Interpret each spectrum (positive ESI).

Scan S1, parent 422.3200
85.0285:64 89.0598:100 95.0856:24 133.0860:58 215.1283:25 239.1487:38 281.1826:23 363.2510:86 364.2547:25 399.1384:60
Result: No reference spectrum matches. No confident formula. By mass alone: 95.0856 C7H11+, 89.0598 C4H9O2+, 85.0285 C4H5O2+. Eluted at 6.7 min.

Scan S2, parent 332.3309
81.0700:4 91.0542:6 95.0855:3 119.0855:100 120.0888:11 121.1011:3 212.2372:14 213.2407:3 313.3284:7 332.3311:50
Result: Peaks explained: 212.2372 C14H30N+, 119.0855 C9H11+, 91.0542 C7H7+. Tentatively dodecyl-[(4-ethylphenyl)methyl]-dimethylazanium, CCCCCCCCCCCC[N+](C)(C)Cc1ccc(CC)cc1 or a related isomer (C23H42N, [M]+). Class: Benzene and substituted derivatives. Confidence 0.70. Eluted at 6.7 min.
Ranked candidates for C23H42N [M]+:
dodecyl-[(4-ethylphenyl)methyl]-dimethylazanium, CCCCCCCCCCCC[N+](C)(C)Cc1ccc(CC)cc1 (70%)
something else (30%)

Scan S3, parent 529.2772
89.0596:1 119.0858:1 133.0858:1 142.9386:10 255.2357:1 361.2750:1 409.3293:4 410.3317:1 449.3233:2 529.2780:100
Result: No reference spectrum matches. No confident formula. By mass alone: 119.0858 C9H11+, 89.0596 C4H9O2+. Eluted at 6.7 min.

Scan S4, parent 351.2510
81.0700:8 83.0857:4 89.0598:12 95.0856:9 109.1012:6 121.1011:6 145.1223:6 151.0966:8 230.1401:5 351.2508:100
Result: C19H36NaO4+; most likely C19H36O4 as [M+Na]+. No structure assigned. Confidence 0.80. Eluted at 6.8 min.

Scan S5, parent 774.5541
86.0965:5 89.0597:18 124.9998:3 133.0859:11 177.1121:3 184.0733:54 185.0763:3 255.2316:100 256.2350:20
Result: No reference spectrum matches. No confident formula. By mass alone: 89.0597 C4H9O2+, 86.0965 C5H12N+. Eluted at 6.8 min.

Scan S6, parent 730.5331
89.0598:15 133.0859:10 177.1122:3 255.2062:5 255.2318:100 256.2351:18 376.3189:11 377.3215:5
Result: Main product ions: 255.2318 C16H31O2+, 133.0859 C6H13O3+, 89.0598 C4H9O2+. [M+NH4]+ of C36H72O13; probably CCCCCCCCCCCCCC(=O)OCCOCCOCCOCCOCCOCCOCCOCCOCCOCCOCCO or a near isomer. Class: Fatty Acyls. Confidence 0.73. Eluted at 6.9 min.
Ranked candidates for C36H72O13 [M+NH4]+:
CCCCCCCCCCCCCC(=O)OCCOCCOCCOCCOCCOCCOCCOCCOCCOCCOCCO (73%)
something else (27%)

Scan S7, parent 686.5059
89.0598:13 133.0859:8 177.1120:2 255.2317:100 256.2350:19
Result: Main product ions: 255.2317 C16H31O2+, 133.0859 C6H13O3+, 89.0598 C4H9O2+. Tentatively CCCCCCCCCCCCCC(=O)OCCOCCOCCOCCOCCOCCOCCOCCOCCOCCO or a related isomer (C34H68O12, [M+NH4]+). Class: Fatty Acyls. Confidence 0.63. Eluted at 6.9 min.
Ranked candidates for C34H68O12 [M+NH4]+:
CCCCCCCCCCCCCC(=O)OCCOCCOCCOCCOCCOCCOCCOCCOCCOCCO (63%)
something else (37%)

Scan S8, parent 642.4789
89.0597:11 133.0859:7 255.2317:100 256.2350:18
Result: Assigned ions: 255.2317 C16H31O2+, 133.0859 C6H13O3+, 89.0597 C4H9O2+. Tentatively CCCCCCCCCCCCCC(=O)OCCOCCOCCOCCOCCOCCOCCOCCOCCO or a related isomer (C32H64O11, [M+NH4]+). Class: Fatty Acyls. Confidence 0.68. Eluted at 6.9 min.
Ranked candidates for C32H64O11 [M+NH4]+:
CCCCCCCCCCCCCC(=O)OCCOCCOCCOCCOCCOCCOCCOCCOCCO (68%)
something else (32%)

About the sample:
Listed for the study as a whole: Homo sapiens, Propionibacterium acnes
Acquired on: Q Exactive
Preparation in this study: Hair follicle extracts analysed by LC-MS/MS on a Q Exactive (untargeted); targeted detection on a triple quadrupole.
Dataset: hair follicles propimycin detection
MassIVE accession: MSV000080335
